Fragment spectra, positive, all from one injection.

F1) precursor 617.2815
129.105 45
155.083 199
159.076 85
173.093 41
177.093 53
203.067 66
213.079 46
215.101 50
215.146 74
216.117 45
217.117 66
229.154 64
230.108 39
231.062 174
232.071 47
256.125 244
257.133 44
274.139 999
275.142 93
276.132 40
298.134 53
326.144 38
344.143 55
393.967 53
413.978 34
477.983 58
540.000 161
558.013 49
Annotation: Ion C25H41N6O12+, likely [M+H]+ of C25H40N6O12; structure open. Likely class: Polypeptides. A better scan would help confirm this. Retention 141 s.
Peak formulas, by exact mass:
  256.125 C6H18N5O6+
  232.071 C11H10N3O3+
  229.154 C11H21N2O3+
  213.079 C11H9N4O+
  177.093 C11H13O2+
  173.093 C7H13N2O3+
  159.076 C6H11N2O3+
  155.083 C7H11N2O2+

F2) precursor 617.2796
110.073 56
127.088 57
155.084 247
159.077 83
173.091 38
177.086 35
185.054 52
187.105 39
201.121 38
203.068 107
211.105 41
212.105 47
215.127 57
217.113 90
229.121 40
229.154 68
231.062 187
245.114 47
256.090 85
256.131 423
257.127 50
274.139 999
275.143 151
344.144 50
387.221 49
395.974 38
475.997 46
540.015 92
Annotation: Ion C25H41N6O12+, likely [M+H]+ of C25H40N6O12; structure open. Likely class: Polypeptides. Retention 142 s.
Peak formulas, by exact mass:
  229.154 C11H21N2O3+
  211.105 C5H15N4O5+
  159.077 C6H11N2O3+
  155.084 C12H11+
  127.088 C6H11N2O+

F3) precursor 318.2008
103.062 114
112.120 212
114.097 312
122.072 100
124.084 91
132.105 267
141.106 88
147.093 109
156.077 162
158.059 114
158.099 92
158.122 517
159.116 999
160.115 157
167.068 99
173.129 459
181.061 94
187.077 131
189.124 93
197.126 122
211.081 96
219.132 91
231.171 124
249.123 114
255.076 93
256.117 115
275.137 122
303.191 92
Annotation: Tentative composition C14H28N3O5+. A better scan would help confirm this. Retention 152 s.
Peak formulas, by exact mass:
  231.171 C11H23N2O3+
  189.124 C8H17N2O3+
  173.129 C8H17N2O2+
  159.116 C12H15+
  158.059 C10H8NO+
  156.077 C6H10N3O2+
  147.093 C9H11N2+
  122.072 C6H8N3+

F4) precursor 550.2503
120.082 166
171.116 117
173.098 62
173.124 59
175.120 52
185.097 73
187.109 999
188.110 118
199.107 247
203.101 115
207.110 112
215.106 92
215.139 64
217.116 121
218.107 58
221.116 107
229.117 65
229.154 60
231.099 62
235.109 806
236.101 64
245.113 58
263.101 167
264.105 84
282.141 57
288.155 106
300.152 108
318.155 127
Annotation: Ion C25H36N5O9+, likely [M+H]+ of C25H35N5O9; structure open. Likely class: Polypeptides. A better scan would help confirm this. Retention 156 s.
Structure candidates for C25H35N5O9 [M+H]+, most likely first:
  CC(NC(=O)C1CCCN1C(=O)C(NC(=O)C(Cc1ccccc1)NC(=O)C(N)CC(=O)O)C(C)O)C(=O)O (in silico), p=0.19
  something else, p=0.81
Peak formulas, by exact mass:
  282.141 C8H20N5O6+
  245.113 C10H17N2O5+
  235.109 C12H15N2O3+
  231.099 C9H15N2O5+
  229.154 C11H21N2O3+
  215.139 C10H19N2O3+
  215.106 C14H15O2+
  207.110 C6H15N4O4+
  199.107 C9H15N2O3+
  187.109 C8H15N2O3+
  185.097 C13H13O+
  175.120 C6H15N4O2+
  173.098 C12H13O+
  171.116 C13H15+
  120.082 C8H10N+

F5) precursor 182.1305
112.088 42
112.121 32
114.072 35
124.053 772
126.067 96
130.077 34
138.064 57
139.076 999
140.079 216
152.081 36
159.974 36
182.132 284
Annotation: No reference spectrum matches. Tentative formulas, best first: C7H21NO2P+ (score 0.23, explains 48%). Retention 161 s.

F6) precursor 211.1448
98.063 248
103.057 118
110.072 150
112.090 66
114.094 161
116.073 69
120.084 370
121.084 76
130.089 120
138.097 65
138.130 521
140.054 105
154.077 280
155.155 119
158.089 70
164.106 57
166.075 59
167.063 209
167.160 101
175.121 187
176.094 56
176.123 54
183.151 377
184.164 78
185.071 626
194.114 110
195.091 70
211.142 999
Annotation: Tentative composition C11H19N2O2+. A better scan would help confirm this. Some main peaks are unassigned, so the spectrum may be mixed. Retention 174 s.

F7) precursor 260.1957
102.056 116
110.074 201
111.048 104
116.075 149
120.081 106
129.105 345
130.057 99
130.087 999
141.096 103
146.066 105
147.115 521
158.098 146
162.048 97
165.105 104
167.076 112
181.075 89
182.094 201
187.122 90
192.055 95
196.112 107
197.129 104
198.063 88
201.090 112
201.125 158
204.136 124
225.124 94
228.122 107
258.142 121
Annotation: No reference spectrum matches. No confident formula. Precursor loses C4H8 to 204.136, C3H9N to 201.125. By mass alone: 102.056 C4H8NO2+. Retention 176 s.

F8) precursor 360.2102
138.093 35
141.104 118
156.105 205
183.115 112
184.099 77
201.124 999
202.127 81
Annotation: [M+H]+ of C16H29N3O6; a weak lead is Asp-Leu-Ile, CCC(C)C(NC(=O)C(CC(C)C)NC(=O)C(N)CC(=O)O)C(=O)O or something close to it. Retention 181 s.
Structure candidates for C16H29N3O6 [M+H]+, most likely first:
  Asp-Ile-Ile, CCC(C)C(NC(=O)C(NC(=O)C(N)CC(=O)O)C(C)CC)C(=O)O, p=0.11
  Asp-Leu-Ile, CCC(C)C(NC(=O)C(CC(C)C)NC(=O)C(N)CC(=O)O)C(=O)O, p=0.08
  Asp-Leu-Leu, CC(C)CC(NC(=O)C(CC(C)C)NC(=O)C(N)CC(=O)O)C(=O)O, p=0.07
  Asp-Ile-Leu, CCC(C)C(NC(=O)C(N)CC(=O)O)C(=O)NC(CC(C)C)C(=O)O, p=0.07
  something else, p=0.67
Peak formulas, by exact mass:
  201.124 C9H17N2O3+
  184.099 C9H14NO3+
  183.115 C9H15N2O2+
  141.104 C7H13N2O+

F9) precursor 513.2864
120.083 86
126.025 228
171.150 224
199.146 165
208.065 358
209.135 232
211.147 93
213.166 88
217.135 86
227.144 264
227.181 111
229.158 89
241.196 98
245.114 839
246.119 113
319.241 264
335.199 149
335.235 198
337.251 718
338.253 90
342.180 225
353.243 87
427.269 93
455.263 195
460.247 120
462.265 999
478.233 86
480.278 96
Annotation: The ion is C27H45O7S+. A better scan would help confirm this. Retention 233 s.
Peak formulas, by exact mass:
  337.251 C24H33O+
  335.235 C24H31O+
  319.241 C24H31+
  229.158 C16H21O+
  211.147 C16H19+

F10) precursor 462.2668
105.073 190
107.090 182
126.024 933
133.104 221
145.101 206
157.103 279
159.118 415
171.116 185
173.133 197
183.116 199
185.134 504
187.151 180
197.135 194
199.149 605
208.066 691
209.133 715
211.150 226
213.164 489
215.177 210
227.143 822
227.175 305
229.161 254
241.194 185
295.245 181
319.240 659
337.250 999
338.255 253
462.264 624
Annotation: Tentative composition C26H40NO4S+. Retention 247 s.
Peak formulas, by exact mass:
  462.264 C26H40NO4S+ (precursor)
  337.250 C24H33O+
  319.240 C24H31+
  241.194 C18H25+
  227.143 C16H19O+
  213.164 C16H21+
  209.133 C16H17+
  208.066 C7H14NO4S+
  199.149 C15H19+
  197.135 C12H21S+
  187.151 C11H23S+
  183.116 C14H15+
  173.133 C13H17+
  171.116 C13H15+
  159.118 C12H15+
  157.103 C9H17S+
  145.101 C11H13+
  133.104 C7H17S+
  126.024 C2H8NO3S+
  105.073 C5H13S+

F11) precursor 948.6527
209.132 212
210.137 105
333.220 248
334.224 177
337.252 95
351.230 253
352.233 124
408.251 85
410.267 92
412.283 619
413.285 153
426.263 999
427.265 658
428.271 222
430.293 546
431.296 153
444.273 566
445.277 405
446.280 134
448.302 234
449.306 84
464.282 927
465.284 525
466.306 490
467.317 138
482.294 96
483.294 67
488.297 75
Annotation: Tentative composition C52H90N3O12+. This ion alone may not settle the call. Retention 277 s.
Peak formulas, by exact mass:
  334.224 C16H32NO6+
  209.132 C16H17+

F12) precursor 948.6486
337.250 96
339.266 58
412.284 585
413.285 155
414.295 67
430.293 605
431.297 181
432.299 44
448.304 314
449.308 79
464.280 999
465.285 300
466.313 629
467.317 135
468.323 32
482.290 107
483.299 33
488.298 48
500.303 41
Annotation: Likely glycocholic acid, CC(CCC(=O)NCC(=O)O)C1CCC2C3C(O)CC4CC(O)CCC4(C)C3CC(O)C12C or a close isomer (C26H43NO6, [2M+NH4]+). Likely class: Steroids and steroid derivatives. This ion alone may not settle the call. Retention 287 s.

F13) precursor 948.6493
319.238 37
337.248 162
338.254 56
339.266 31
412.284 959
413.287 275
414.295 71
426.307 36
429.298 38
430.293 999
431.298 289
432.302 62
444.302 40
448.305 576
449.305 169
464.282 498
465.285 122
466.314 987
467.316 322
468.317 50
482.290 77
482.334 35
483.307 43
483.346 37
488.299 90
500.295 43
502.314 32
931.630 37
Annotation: Tentative composition C52H90N3O12+. This ion alone may not settle the call. Retention 289 s.
Peak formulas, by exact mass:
  337.248 C19H33N2O3+

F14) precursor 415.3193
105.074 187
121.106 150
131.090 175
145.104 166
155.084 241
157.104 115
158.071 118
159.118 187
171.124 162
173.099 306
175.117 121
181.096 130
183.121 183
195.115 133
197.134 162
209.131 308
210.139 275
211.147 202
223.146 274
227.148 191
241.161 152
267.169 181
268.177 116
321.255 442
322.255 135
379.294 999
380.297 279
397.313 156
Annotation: Tentative composition C27H43O3+. Retention 368 s.

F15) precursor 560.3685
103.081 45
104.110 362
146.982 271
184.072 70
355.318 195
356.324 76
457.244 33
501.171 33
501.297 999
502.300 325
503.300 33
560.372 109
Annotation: Tentatively the lipid LPC 19:0 (C27H56NO7P, [M+Na]+). Retention 402 s.
Peak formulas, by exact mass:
  560.372 C27H56NNaO7P+ (precursor)
  501.297 C24H47NaO7P+
  355.318 C22H43O3+
  146.982 C2H5NaO4P+

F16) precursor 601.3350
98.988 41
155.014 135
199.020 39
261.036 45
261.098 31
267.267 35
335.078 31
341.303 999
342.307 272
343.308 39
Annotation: Likely the lipid LPI 18:0 (C27H53O12P, [M+H]+). Retention 403 s.
Peak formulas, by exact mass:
  341.303 C21H41O3+

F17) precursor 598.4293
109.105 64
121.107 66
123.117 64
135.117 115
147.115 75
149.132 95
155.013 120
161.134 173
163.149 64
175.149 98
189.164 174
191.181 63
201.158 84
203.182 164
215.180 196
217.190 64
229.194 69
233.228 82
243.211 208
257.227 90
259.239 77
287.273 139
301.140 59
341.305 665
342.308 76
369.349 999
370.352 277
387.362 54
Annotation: Ion C33H60NO8+, likely [M+NH4]+ of C33H56O8; structure open. Likely class: Steroids and steroid derivatives. This ion alone may not settle the call. Retention 405 s.
Peak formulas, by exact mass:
  387.362 C27H47O+
  369.349 C27H45+
  341.305 C21H41O3+
  287.273 C21H35+
  257.227 C19H29+
  243.211 C18H27+
  233.228 C17H29+
  229.194 C17H25+
  215.180 C16H23+
  203.182 C15H23+
  191.181 C14H23+
  189.164 C14H21+
  175.149 C13H19+
  163.149 C12H19+
  161.134 C12H17+
  149.132 C11H17+
  147.115 C11H15+
  135.117 C10H15+
  123.117 C9H15+

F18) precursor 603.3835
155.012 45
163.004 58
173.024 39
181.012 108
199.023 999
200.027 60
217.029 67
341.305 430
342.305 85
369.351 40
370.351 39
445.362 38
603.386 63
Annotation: Ion C33H56NaO8+, likely [M+Na]+ of C33H56O8; structure open. Likely class: Steroids and steroid derivatives. Retention 406 s.
Peak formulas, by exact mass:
  603.386 C33H56NaO8+ (precursor)
  341.305 C21H41O3+

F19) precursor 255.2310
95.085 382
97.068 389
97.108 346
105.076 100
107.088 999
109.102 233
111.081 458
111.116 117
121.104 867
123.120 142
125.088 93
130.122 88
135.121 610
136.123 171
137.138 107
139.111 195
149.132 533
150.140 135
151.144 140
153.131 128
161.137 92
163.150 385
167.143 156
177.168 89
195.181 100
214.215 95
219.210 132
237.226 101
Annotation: Tentative composition C16H31O2+. A better scan would help confirm this. Some main peaks are unassigned, so the spectrum may be mixed. Retention 427 s.

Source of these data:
Source given for the study: animalia
Acquired on: maXis
Preparation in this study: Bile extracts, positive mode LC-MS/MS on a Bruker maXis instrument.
Method: positive mode LC-MS/MS, maXis
Material: bile
Data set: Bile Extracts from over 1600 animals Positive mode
